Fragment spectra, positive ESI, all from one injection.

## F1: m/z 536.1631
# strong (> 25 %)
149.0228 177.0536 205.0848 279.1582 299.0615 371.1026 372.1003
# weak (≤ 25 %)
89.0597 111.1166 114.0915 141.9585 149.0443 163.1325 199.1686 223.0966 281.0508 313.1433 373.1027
By mass alone: 163.1325 C8H19O3+, 114.0915 C6H12NO+, 111.1166 C8H15+, 89.0597 C4H9O2+. RT = 0.5 min

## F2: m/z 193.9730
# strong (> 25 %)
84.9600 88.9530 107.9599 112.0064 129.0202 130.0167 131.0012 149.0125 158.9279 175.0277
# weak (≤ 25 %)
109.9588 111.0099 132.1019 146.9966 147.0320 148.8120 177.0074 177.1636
No annotation. RT = 1.3 min

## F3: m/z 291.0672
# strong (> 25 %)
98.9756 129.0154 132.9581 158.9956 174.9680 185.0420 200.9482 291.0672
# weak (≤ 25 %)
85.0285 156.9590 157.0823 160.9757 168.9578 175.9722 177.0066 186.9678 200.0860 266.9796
Tentative composition C9H16NaO9+. This scan alone may not settle the call. Much of the strong signal is not assigned to this ion. RT = 1.9 min

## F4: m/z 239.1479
# strong (> 25 %)
59.0498 [C3H7O+ (loss of C7H16O5)] 105.0335 [C7H5O+ (loss of C3H18O5)] 163.0747
# weak (≤ 25 %)
66.0825 81.0705 89.0599 [C4H9O2+ (loss of C6H14O4)] 91.0547 [C7H7+ (loss of C3H16O6)] 103.0757 [C5H11O2+ (loss of C5H12O4)] 109.1009 133.0855 [C6H13O3+ (loss of C4H10O3)] 152.8082 164.0789 199.9003
Tentatively pentaethylene glycol, OCCOCCOCCOCCOCCO (C10H22O6, [M+H]+). (p = 0.52). RT = 3.1 min.
Chance of each structure for C10H22O6 [M+H]+: pentaethylene glycol, OCCOCCOCCOCCOCCO: 0.52; something else: 0.48

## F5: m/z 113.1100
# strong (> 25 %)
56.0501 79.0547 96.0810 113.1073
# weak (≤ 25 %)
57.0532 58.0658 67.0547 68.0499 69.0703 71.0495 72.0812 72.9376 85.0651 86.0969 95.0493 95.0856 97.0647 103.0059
No confident match or formula. RT = 6.2 min

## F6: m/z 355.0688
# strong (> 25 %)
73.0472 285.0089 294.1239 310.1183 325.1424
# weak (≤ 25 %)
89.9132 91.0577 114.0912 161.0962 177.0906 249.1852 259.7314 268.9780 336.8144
Reads as siloxane background ion. This scan alone may not settle the call. (p = 0.93). RT = 7.5 min

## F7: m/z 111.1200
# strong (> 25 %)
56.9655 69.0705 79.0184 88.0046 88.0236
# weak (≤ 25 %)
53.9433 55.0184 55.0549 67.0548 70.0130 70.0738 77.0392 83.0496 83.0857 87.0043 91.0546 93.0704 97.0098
Unassigned. RT = 7.9 min

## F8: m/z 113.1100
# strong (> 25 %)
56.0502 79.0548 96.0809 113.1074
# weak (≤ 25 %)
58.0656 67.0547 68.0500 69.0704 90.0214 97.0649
By mass alone: 56.0502 C3H6N+. RT = 8.1 min

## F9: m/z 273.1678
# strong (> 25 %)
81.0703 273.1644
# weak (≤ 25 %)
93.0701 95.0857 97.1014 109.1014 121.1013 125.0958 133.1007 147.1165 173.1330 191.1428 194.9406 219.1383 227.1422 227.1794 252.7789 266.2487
By mass alone: 173.1330 C13H17+, 147.1165 C11H15+, 133.1007 C10H13+, 121.1013 C9H13+, 109.1014 C8H13+, 97.1014 C7H13+, 95.0857 C7H11+, 93.0701 C7H9+, 81.0703 C6H9+. Ranked ion formulas (unconfirmed): C14H25O5+, score 0.32. RT = 8.4 min

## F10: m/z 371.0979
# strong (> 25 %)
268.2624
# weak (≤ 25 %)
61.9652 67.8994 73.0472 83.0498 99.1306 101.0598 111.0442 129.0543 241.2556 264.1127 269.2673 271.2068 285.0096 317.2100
By mass alone: 111.0442 C6H7O2+, 101.0598 C5H9O2+. RT = 8.7 min

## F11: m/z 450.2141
# strong (> 25 %)
227.1275 [C12H19O4+] 253.1947 [C19H25+ (loss of CH11NO8S)] 271.2049 [C19H27O+ (loss of CH9NO7S)] 289.2143 299.2007 317.2099 335.2201 351.1609 [C19H27O4S+ (loss of CH9NO4)]
# weak (≤ 25 %)
173.0780 225.1622 245.1381 [C12H21O5+] 261.2204 [C18H29O+ (loss of C2H7NO7S)] 273.2196 309.2439 [C19H33O3+ (loss of CH3NO5S)] 318.2146 341.1768 [C18H29O4S+ (loss of C2H7NO4)] 369.1725 [C19H29O5S+ (loss of CH7NO3)] 415.1788 [C20H31O7S+ (loss of H2O + NH3)]
Likely formula C20H32O8S ([M+NH4]+, ion C20H36NO8S+). (p = 0.70). RT = 8.7 min

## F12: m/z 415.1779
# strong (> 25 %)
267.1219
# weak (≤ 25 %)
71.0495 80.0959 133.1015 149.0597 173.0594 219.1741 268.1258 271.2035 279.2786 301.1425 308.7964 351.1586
By mass alone: 133.1015 C10H13+, 71.0495 C4H7O+. RT = 8.9 min

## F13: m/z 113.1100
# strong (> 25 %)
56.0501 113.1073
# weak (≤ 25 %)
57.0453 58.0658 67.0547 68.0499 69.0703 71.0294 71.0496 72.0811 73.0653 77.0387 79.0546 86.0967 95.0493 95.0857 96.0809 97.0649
Not annotated. RT = 8.9 min

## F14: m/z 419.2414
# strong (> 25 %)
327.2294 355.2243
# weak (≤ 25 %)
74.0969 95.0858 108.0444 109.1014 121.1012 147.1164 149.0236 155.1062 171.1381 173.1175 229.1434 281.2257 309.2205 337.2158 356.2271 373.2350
Likely formula C24H34O6 ([M+H]+, ion C24H35O6+). RT = 9.0 min

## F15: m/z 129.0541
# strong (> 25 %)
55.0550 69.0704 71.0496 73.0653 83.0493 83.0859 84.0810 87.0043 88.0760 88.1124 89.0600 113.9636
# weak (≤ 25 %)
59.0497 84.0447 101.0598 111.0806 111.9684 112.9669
Neutral losses: CO to 101.0598, CH2O2 to 83.0493, C2H2O3 to 55.0550. By mass alone: 101.0598 C5H9O2+, 89.0600 C4H9O2+, 84.0447 C4H6NO+, 83.0493 C5H7O+, 73.0653 C4H9O+, 71.0496 C4H7O+, 69.0704 C5H9+, 59.0497 C3H7O+, 55.0550 C4H7+. Often a marker: 89.0600 (polyethylene glycol unit), 84.0447 (glutamate or glutamine fragment); isomers are possible. RT = 9.5 min

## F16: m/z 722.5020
# strong (> 25 %)
87.0442 [C4H7O2+] 89.0600 [C4H9O2+] 133.0854 [C6H13O3+] 247.2051 [C17H27O+] 291.2319 [C19H31O2+]
# weak (≤ 25 %)
56.9002 57.0705 [C4H9+] 71.0860 [C5H11+] 85.1013 [C6H13+] 115.8662 121.0649 [C8H9O+] 147.0791 149.0960 [C10H13O+] 165.0904 [C10H13O2+] 392.3860
[M+NH4]+ of C37H68O12; a weak lead is CCCCCCCCCc1ccc(OCCOCCOCCOCCOCCOCCOCCOCCOCCOCCOCCO)cc1 or something close to it. (p = 0.52). RT = 9.8 min.
Chance of each structure for C37H68O12 [M+NH4]+: CCCCCCCCCc1ccc(OCCOCCOCCOCCOCCOCCOCCOCCOCCOCCOCCO)cc1: 0.37; CCCCCCC(C)(C)c1ccc(OCCOCCOCCOCCOCCOCCOCCOCCOCCOCCOCCO)cc1: 0.11; CCC(C)CCC(CC)c1ccc(OCCOCCOCCOCCOCCOCCOCCOCCOCCOCCOCCO)cc1: 0.06; something else: 0.46

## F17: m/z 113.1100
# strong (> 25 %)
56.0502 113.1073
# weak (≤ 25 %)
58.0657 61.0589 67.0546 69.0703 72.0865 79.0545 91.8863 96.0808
By mass alone: 56.0502 C3H6N+. RT = 9.8 min

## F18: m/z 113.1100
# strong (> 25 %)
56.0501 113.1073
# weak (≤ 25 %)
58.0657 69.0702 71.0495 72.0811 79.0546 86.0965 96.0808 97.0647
Unknown. RT = 10.6 min

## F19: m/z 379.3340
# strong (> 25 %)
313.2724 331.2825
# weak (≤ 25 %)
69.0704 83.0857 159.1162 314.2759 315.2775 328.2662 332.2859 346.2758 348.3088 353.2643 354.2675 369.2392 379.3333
The ion is C28H43+. This scan alone may not settle the call. Much of the strong signal is not assigned to this ion. RT = 11.3 min

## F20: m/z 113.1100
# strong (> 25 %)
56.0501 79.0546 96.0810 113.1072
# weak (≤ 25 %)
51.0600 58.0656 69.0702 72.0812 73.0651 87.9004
Unassigned. RT = 11.3 min

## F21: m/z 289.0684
# strong (> 25 %)
274.0473 [C14H10O6+•] 289.0695 [C15H13O6+ (precursor)]
# weak (≤ 25 %)
50.4083 51.1303 51.1637 77.6539 79.1741 80.5557 113.9344
Likely formula C15H12O6 ([M+H]+, ion C15H13O6+). Likely class: Benzopyrans. (p = 0.82). RT = 11.3 min

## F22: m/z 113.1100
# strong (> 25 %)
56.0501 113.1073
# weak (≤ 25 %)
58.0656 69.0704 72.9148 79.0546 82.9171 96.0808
Unassigned. RT = 12.8 min

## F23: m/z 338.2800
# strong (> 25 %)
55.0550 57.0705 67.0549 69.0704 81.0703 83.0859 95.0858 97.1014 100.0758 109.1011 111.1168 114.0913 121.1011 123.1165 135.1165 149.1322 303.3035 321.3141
By mass alone: 149.1322 C11H17+, 135.1165 C10H15+, 123.1165 C9H15+, 121.1011 C9H13+, 114.0913 C6H12NO+, 111.1168 C8H15+, 109.1011 C8H13+, 100.0758 C5H10NO+, 97.1014 C7H13+, 95.0858 C7H11+, 83.0859 C6H11+, 81.0703 C6H9+, 69.0704 C5H9+, 67.0549 C5H7+, 57.0705 C4H9+, 55.0550 C4H7+. RT = 13.6 min

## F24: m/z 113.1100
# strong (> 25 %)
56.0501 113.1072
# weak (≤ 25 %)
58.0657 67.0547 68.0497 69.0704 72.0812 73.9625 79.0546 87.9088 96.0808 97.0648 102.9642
Unknown. RT = 13.8 min

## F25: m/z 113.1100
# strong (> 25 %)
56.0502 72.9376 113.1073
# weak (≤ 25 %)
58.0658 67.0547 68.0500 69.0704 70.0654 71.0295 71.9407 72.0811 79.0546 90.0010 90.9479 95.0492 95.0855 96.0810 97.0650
By mass alone: 56.0502 C3H6N+. RT = 14.4 min

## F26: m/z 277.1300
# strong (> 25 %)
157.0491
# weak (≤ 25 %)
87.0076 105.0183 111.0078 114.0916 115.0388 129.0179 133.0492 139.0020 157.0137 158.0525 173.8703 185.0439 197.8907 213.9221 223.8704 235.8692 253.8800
By mass alone: 115.0388 C5H7O3+, 114.0916 C6H12NO+, 105.0183 C3H5O4+. RT = 15.0 min

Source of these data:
Organisms in the study include: Bacteria, Fungi
MS platform: Q Exactive Plus
Study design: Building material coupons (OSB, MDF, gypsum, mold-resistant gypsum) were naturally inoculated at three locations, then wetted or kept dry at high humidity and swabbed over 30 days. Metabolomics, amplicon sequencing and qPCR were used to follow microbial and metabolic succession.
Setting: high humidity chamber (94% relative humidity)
Material: building material coupon swab
Project: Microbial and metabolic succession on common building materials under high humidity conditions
